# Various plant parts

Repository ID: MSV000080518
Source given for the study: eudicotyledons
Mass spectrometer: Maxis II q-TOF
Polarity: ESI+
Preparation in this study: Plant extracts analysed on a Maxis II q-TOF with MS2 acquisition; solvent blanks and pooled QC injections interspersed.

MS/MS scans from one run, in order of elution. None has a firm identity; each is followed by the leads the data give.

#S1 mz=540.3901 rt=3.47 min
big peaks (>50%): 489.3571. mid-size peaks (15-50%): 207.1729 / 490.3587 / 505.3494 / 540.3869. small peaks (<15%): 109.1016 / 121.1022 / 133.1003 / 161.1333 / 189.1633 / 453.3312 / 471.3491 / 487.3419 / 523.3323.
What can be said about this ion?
Likely formula C30H50O7 ([M+NH4]+, ion C30H54NO7+).

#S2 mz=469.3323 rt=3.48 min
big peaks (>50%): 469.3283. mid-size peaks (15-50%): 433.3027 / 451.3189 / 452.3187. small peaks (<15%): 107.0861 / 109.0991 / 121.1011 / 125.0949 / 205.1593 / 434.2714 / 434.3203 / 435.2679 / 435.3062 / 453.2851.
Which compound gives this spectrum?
Tentative composition C30H45O4+.

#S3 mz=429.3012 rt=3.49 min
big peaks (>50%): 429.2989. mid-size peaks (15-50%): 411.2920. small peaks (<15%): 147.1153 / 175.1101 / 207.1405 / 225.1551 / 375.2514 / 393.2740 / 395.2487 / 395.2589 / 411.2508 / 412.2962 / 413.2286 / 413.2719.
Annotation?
Tentative composition C27H41O4+.

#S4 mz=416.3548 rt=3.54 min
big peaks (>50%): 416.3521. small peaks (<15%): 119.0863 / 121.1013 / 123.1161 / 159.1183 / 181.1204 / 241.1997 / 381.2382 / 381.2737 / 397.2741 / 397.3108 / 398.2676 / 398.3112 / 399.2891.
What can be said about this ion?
Tentative composition C27H46NO2+.

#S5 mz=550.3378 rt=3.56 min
big peaks (>50%): 515.3013 [C30H43O7+ (H2O + NH3 lost)]. mid-size peaks (15-50%): 151.0747 [C9H11O2+] / 191.1059 [C12H15O2+] / 497.2900 [C30H41O6+ (2 H2O + NH3 lost)] / 516.3049 / 533.3094 [C30H45O8+ (NH3 lost)] / 550.3348 [C30H48NO8+ (precursor)]. small peaks (<15%): 95.0870 / 107.0860 [C8H11+] / 109.1017 [C8H13+] / 201.1254 / 207.0981 / 209.1526 [C13H21O2+] / 233.1509.
Best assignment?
Tentative composition C30H48NO8+.

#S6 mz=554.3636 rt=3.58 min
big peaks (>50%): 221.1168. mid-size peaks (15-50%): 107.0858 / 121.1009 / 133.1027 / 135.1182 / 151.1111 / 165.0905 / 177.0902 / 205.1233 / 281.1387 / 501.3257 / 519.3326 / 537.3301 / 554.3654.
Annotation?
Low-mass fragments fit 107.0858 C8H11+. No formula scored well. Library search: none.

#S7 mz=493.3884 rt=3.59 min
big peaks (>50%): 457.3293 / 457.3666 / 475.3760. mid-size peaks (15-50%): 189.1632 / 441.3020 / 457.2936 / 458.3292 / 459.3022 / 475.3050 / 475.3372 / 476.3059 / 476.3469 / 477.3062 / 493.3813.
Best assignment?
Precursor loses H2O to 475.3760, 2 H2O to 457.3666. No formula scored well. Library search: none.

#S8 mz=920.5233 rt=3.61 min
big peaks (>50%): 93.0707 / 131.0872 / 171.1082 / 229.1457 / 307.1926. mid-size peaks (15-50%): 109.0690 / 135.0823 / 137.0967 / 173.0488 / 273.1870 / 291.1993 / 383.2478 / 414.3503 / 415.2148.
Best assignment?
Low-mass fragments fit 137.0967 C9H13O+, 93.0707 C7H9+. No formula scored well. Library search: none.

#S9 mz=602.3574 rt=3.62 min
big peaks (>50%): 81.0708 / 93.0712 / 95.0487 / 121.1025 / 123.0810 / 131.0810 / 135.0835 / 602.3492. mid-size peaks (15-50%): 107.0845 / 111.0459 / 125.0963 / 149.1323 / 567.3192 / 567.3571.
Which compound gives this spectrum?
Precursor loses H2O + NH3 to 567.3192. Low-mass fragments fit 131.0810 C5H11N2O2+, 125.0963 C8H13O+, 123.0810 C8H11O+, 81.0708 C6H9+. No formula scored well. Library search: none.

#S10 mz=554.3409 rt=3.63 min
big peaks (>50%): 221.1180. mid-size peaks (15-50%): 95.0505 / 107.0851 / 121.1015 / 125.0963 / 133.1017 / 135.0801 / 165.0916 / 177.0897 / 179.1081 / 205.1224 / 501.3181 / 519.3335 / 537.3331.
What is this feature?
Low-mass fragments fit 125.0963 C8H13O+, 107.0851 C8H11+. No formula scored well. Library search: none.

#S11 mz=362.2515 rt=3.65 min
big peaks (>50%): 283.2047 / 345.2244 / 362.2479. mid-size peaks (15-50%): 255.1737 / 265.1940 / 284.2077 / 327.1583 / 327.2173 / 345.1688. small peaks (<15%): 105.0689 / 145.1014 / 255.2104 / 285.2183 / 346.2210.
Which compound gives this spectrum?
Precursor loses NH3 to 345.2244. Low-mass fragments fit 145.1014 C11H13+. No formula scored well. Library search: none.

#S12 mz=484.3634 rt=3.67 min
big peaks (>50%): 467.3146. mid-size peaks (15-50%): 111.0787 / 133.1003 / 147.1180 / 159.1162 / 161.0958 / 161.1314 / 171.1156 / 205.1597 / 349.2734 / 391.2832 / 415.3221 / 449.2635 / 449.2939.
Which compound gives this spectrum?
Low-mass fragments fit 159.1162 C12H15+. No formula scored well. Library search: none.

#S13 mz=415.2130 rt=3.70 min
big peaks (>50%): 119.0858 [C9H11+]. mid-size peaks (15-50%): 135.0807 [C9H11O+] / 397.2711 / 397.3082. small peaks (<15%): 107.0857 [C8H11+] / 120.0886 / 121.1009 / 129.0570 / 175.1471 / 259.2047 [C18H27O+] / 281.1412 / 379.2645 / 379.2934 / 415.2105 [C24H31O6+ (precursor)].
Which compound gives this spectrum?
Likely formula C24H30O6 ([M+H]+, ion C24H31O6+).
Candidates for C24H30O6 [M+H]+, with the chance of each: Dimethyldibenzylidene sorbitol, Cc1ccc(C2OC3COC(c4ccc(C)c(C)c4)OC3C(C(O)CO)O2)cc1C, p=0.05; CCc1ccc(C2OC3COC(c4ccc(CC)cc4)OC3C(C(O)CO)O2)cc1, p=0.05; something else, p=0.90

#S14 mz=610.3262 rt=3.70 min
big peaks (>50%): 295.1682 [C20H23O2+] / 355.1895 [C22H27O4+]. mid-size peaks (15-50%): 83.0485 [C5H7O+] / 249.1643 [C19H21+] / 267.1766 / 277.1591 [C20H21O+] / 313.1809 [C20H25O3+] / 395.2212. small peaks (<15%): 225.1223 / 227.1440 [C16H19O+] / 237.1258 / 296.1718 / 356.1924 / 413.2352 [C28H31NO2+•].
Annotation?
Tentative composition C31H48NO11+.

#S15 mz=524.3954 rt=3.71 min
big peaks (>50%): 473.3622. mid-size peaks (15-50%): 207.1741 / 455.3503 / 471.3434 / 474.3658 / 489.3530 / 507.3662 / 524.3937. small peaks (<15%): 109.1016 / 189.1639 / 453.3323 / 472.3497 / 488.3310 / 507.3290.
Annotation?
Likely formula C30H50O6 ([M+NH4]+, ion C30H54NO6+).

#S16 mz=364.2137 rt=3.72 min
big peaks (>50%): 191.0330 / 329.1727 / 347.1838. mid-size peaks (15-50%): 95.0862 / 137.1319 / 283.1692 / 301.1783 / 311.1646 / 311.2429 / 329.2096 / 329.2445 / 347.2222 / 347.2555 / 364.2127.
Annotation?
Reads as metal adduct ion.

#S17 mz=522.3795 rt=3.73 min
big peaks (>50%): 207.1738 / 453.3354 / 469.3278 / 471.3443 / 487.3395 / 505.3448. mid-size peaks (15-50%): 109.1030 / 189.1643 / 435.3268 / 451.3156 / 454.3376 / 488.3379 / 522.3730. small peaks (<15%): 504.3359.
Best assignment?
Ion formula C30H52NO6+; adduct and structure open.

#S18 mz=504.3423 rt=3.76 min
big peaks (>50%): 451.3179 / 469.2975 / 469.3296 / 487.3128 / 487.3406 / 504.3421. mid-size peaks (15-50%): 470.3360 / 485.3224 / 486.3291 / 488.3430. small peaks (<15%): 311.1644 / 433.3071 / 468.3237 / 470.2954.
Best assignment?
Precursor loses NH3 to 487.3128, H2O to 486.3291. Tentative formulas, best first: C26H47N3NaO5+ 0.61; C24H52NNaO6P+ 0.16. Top candidate: [M+Na]+ of C26H47N3O5. Assuming C26H47N3NaO5+: fragment formulas: 487.3128 C26H44N2NaO5+, 486.3291 C26H45N3NaO4+, 451.3179 C25H43N2O5+, 433.3071 C25H41N2O4+. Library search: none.

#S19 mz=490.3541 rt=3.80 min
big peaks (>50%): 455.3156 [C29H43O4+ (H2O + NH3 lost)] / 473.3250 [C29H45O5+ (NH3 lost)] / 490.3502 [C29H48NO5+ (precursor)]. mid-size peaks (15-50%): 437.3072 [C29H41O3+ (2 H2O + NH3 lost)] / 437.3369 / 456.3229 [C29H44O4+•] / 471.3471 / 472.3138 / 472.3474. small peaks (<15%): 453.3347 / 454.3015 / 454.3436 / 456.2911 / 474.3315 [C29H46O5+•].
Best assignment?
Likely formula C29H44O5 ([M+NH4]+, ion C29H48NO5+).

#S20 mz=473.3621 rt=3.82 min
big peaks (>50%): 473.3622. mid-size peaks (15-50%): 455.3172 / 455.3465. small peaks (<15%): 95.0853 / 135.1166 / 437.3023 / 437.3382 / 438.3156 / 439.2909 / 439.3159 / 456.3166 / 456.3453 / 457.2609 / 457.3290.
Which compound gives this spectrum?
Ion formula C30H49O4+; adduct and structure open. This scan alone may not settle the call.

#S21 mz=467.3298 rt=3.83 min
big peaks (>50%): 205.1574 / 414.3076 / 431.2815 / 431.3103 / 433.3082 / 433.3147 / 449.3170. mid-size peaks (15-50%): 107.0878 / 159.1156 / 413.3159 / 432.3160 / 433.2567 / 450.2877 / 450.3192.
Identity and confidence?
Tentative composition C27H48O4P+.

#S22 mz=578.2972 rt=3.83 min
big peaks (>50%): 293.1538 [C20H21O2+] / 311.1637 [C20H23O3+]. mid-size peaks (15-50%): 83.0488 [C5H7O+] / 223.1135 / 247.1483 [C19H19+] / 265.1567 / 283.1695 [C19H23O2+] / 329.1734 [C20H25O4+] / 543.2643 / 543.3344. small peaks (<15%): 195.1154 / 269.1177 [C17H17O3+] / 411.2180 [C25H31O5+] / 578.2923 [C30H44NO10+ (precursor)].
Annotation?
Tentative composition C30H44NO10+.

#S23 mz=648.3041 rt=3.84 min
big peaks (>50%): 311.1641 [C20H23O3+] / 433.1996. mid-size peaks (15-50%): 105.0340 [C7H5O+] / 251.1434 [C18H19O+] / 265.1592 [C19H21O+] / 269.1556 / 283.1688 [C19H23O2+] / 293.1522 [C20H21O2+] / 312.1674 / 329.1738 [C20H25O4+]. small peaks (<15%): 213.1251 / 241.1207 / 353.1693 / 371.1865 [C22H27O5+].
Annotation?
Likely formula C33H42O12 ([M+NH4]+, ion C33H46NO12+). Class: Prenol lipids.
Candidates for C33H42O12 [M+NH4]+, with the chance of each: CC(=O)OC1CC2(C(C)(C)O)C(=C1C)C(O)C(OC(=O)c1ccccc1)C1(C)C(OC(C)=O)CC(O)C3(OC(C)=O)COC2C31, p=0.28; tasumatrol G, CC(=O)OC1CC(OC(C)=O)C2(C)C(OC(C)=O)C(O)C3=C(C)C(O)CC3(C(C)(C)O)C3OCC1(OC(=O)c1ccccc1)C32, p=0.18; CC(=O)OC1CC2OCC2(OC(C)=O)C2C(OC(C)=O)C3(C(C)(C)O)CC(O)C(C)=C3C(O)C(OC(=O)c3ccccc3)C12C, p=0.05; CC(=O)OC1CC2OCC2(OC(C)=O)C2C(OC(C)=O)C3(C(C)(C)O)CC(O)C(C)=C3C(OC(=O)c3ccccc3)C(O)C12C, p=0.03; something else, p=0.46

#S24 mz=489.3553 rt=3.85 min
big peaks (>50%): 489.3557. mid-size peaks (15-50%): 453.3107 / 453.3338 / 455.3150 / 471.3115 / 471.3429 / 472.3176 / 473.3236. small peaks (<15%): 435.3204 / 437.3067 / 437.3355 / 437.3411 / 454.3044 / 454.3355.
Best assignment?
Precursor loses H2O to 471.3429, 2 H2O to 453.3338, 3 H2O to 435.3204. No formula scored well. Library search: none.

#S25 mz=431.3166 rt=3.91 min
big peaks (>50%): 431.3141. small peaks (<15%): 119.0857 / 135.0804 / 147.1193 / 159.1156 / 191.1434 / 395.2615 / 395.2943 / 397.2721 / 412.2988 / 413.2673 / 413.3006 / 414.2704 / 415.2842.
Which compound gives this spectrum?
Ion formula C27H43O4+; adduct and structure open.

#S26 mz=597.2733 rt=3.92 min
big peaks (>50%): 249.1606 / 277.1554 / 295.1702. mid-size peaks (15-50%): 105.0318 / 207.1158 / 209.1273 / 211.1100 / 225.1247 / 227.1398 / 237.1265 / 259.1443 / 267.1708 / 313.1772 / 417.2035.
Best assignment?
Ion formula C33H41O10+; adduct and structure open. Some main peaks are unassigned, so the spectrum may be mixed.

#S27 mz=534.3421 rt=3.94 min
big peaks (>50%): 499.3047 [C30H43O6+ (H2O + NH3 lost)] / 517.3159 [C30H45O7+ (NH3 lost)]. mid-size peaks (15-50%): 311.1595 / 481.2947 [C30H41O5+ (2 H2O + NH3 lost)] / 516.4124 / 534.3422 [C30H48NO7+ (precursor)]. small peaks (<15%): 217.1557 / 233.1448 / 453.3069 / 471.3102 [C29H43O5+ (CH5NO2 lost)] / 498.3009 / 499.2565 / 500.3004 [C29H42NO6+ (CH6O lost)] / 518.3211.
Best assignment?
Tentative composition C30H48NO7+. This scan alone may not settle the call.

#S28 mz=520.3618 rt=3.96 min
big peaks (>50%): 485.3259 [C30H45O5+ (H2O + NH3 lost)] / 503.3352 [C30H47O6+ (NH3 lost)]. mid-size peaks (15-50%): 467.3157 [C30H43O4+ (2 H2O + NH3 lost)] / 484.3213 / 485.2927 / 486.3310 / 502.3243 / 520.3580 [C30H50NO6+ (precursor)]. small peaks (<15%): 421.2804 / 439.3154 / 449.3029 [C30H41O3+ (H9NO3 lost)] / 468.3190 / 469.3296 / 504.3342 [C29H46NO6+ (CH4 lost)].
Which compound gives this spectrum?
Tentative composition C30H50NO6+. This scan alone may not settle the call.

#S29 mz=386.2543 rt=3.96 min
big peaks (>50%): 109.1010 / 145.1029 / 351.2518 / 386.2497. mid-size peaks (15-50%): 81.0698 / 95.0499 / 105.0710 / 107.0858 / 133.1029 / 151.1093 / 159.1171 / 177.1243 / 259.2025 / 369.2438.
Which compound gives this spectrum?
Low-mass fragments fit 159.1171 C12H15+, 109.1010 C8H13+, 107.0858 C8H11+, 95.0499 C6H7O+, 81.0698 C6H9+. No formula scored well. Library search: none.
